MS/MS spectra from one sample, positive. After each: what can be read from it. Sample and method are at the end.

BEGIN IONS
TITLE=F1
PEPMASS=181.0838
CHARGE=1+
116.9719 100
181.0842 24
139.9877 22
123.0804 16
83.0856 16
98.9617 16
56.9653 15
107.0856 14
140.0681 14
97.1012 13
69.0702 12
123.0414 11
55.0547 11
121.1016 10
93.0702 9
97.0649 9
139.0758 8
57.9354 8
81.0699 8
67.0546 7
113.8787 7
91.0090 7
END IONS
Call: Ion formula probably C8H14NaO3+. This spectrum alone may not be enough to confirm it. Much of the strong signal is not assigned to this ion. Retention time: 7.1 min.

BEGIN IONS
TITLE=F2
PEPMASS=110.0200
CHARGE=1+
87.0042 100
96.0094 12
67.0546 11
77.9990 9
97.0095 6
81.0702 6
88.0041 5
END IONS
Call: No annotation. Retention time: 7.1 min.

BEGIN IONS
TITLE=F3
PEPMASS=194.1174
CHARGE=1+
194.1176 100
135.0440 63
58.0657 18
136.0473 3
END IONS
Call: [M]+ of C11H16NO2; best candidate, uncertain: (4-carboxyphenyl)methyl-trimethylazanium, C[N+](C)(C)Cc1ccc(C(=O)O)cc1. Retention time: 7.2 min.
Ranked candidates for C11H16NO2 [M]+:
- (4-carboxyphenyl)methyl-trimethylazanium, C[N+](C)(C)Cc1ccc(C(=O)O)cc1 (0.58)
- (3-carboxyphenyl)methyl-trimethylazanium, C[N+](C)(C)Cc1cccc(C(=O)O)c1 (0.06)
- something else (0.36)

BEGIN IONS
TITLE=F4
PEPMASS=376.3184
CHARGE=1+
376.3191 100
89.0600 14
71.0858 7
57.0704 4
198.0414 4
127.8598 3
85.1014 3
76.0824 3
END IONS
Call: Low-mass fragments fit 89.0600 C4H9O2+, 85.1014 C6H13+, 71.0858 C5H11+, 57.0704 C4H9+. Retention time: 7.2 min.

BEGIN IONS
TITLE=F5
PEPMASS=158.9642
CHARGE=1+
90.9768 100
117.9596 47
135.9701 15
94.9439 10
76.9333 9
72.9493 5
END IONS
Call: Reads as inorganic or metal-containing ion. Retention time: 7.3 min.

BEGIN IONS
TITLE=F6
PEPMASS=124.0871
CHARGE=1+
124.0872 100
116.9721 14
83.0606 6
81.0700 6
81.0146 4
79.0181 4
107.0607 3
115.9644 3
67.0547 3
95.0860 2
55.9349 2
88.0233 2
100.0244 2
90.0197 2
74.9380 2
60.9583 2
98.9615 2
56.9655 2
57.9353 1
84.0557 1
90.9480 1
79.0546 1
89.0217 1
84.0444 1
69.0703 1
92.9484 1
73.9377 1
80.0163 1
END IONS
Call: Composition C6H10N3+; not identified further. Retention time: 7.3 min.

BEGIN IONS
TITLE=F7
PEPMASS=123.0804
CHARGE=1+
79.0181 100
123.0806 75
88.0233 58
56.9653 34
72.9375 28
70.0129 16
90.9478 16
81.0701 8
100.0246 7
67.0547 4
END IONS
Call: Assigned ions: 81.0701 C6H9+, 79.0181 C5H3O+, 67.0547 C5H7+. Likely formula C8H10O ([M+H]+, ion C8H11O+). Retention time: 7.3 min.

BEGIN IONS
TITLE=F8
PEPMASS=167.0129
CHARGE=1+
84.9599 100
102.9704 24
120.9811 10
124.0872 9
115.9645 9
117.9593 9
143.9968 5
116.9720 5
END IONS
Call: Reads as inorganic or metal-containing ion. Retention time: 7.4 min.

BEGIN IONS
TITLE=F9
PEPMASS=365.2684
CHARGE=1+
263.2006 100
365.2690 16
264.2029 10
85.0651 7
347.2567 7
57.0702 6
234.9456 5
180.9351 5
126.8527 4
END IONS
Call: Likely formula C22H36O4 ([M+H]+, ion C22H37O4+). Retention time: 7.5 min.

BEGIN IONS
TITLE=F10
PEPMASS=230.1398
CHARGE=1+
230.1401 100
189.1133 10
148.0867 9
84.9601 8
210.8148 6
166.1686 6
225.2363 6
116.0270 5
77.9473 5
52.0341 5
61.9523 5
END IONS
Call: Composition C12H16N5+; not identified further. A better scan would help confirm this. Retention time: 7.5 min.

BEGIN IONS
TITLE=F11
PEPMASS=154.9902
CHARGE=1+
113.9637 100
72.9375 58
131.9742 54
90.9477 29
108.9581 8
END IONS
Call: Reads as inorganic or metal-containing ion. Retention time: 7.5 min.

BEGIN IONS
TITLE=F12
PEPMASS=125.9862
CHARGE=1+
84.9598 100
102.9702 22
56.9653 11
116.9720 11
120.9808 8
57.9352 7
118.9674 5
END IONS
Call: Reads as inorganic or metal-containing ion. Retention time: 7.5 min.

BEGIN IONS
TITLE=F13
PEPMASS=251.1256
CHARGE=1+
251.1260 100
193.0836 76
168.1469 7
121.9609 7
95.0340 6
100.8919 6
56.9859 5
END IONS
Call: Fragment formulas: 193.0836 C9H14NaO3+, 95.0340 C2H7O4+. Ion formula probably C12H20NaO4+. Retention time: 7.7 min.

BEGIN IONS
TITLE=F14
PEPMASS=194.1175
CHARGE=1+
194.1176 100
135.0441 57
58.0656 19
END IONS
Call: [M]+ of C11H16NO2; best candidate, uncertain: (4-carboxyphenyl)methyl-trimethylazanium, C[N+](C)(C)Cc1ccc(C(=O)O)cc1. Retention time: 7.7 min.
Ranked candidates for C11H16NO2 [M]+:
- (4-carboxyphenyl)methyl-trimethylazanium, C[N+](C)(C)Cc1ccc(C(=O)O)cc1 (0.58)
- (3-carboxyphenyl)methyl-trimethylazanium, C[N+](C)(C)Cc1cccc(C(=O)O)c1 (0.06)
- something else (0.36)

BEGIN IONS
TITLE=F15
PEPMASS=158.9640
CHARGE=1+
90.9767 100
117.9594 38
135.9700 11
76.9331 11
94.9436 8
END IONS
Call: Reads as inorganic or metal-containing ion. Retention time: 7.8 min.

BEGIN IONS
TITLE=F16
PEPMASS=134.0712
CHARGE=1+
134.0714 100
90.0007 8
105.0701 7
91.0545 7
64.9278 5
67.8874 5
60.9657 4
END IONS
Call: Ion formula probably C7H8N3+. A better scan would help confirm this. Retention time: 7.8 min.

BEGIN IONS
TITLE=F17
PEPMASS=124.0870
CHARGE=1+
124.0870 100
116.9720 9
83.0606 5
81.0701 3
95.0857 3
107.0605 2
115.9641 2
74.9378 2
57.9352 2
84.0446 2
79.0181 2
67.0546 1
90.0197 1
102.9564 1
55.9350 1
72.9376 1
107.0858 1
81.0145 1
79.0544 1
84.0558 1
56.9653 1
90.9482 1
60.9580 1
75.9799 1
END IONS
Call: Peaks explained: 107.0605 C6H7N2+, 83.0606 C4H7N2+. Composition C6H10N3+; not identified further. Retention time: 7.8 min.

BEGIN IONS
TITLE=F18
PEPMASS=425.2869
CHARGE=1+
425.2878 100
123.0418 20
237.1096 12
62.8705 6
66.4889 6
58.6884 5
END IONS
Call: Composition C22H42NaO6+; not identified further. A better scan would help confirm this. Retention time: 7.9 min.
Ranked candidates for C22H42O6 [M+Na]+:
- Span 40, CCCCCCCCCCCCCCCC(=O)OCC(O)C1OCC(O)C1O (0.24)
- something else (0.76)

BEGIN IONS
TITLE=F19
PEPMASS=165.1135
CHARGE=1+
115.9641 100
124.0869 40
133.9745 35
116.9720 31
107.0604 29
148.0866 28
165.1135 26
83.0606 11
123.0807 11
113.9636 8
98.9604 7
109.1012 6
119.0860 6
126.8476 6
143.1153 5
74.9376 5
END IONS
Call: Fragments: 148.0866 C8H10N3+, 124.0869 C6H10N3+, 107.0604 C6H7N2+, 83.0606 C4H7N2+. Ion formula probably C8H13N4+. Much of the strong signal is not assigned to this ion. Retention time: 7.9 min.

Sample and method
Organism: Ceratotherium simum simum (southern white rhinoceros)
Acquired on: Q Exactive
Run details: material: feces; latitude and longitude as deposited: 32.88 N, 117.23 W; extract: methanol-water (1:1); health: healthy; sex: female; method: C18 reverse phase, positive ESI, Q Exactive; setting: zoo
Dataset: SD Zoo - Rhino fecal samples 2019
Keywords: Rhino, fecal
Accession: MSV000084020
